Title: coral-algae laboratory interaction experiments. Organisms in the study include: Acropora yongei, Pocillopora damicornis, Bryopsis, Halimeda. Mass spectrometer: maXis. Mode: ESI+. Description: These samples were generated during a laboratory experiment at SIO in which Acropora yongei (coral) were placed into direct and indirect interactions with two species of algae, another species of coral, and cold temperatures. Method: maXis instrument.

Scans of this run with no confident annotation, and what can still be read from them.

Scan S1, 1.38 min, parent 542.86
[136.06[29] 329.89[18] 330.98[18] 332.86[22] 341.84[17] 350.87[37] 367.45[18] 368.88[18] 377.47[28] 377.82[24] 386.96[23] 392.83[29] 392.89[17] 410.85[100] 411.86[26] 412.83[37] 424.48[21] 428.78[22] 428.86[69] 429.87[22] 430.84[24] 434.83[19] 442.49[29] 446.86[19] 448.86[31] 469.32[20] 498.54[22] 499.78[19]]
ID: Likely inorganic or metal-containing ion.

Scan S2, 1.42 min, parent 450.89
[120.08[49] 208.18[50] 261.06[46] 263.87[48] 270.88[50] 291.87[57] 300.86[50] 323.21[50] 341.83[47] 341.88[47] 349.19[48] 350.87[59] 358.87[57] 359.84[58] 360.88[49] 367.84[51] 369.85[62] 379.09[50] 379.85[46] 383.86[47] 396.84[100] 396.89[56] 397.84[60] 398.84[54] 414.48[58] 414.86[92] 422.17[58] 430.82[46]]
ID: Likely inorganic or metal-containing ion.

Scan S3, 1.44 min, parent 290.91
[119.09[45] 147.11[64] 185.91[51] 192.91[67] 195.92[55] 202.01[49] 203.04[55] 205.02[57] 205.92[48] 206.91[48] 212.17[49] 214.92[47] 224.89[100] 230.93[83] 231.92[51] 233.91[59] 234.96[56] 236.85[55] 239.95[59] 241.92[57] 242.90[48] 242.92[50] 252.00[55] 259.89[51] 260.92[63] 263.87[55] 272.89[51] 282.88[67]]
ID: Likely inorganic or metal-containing ion.
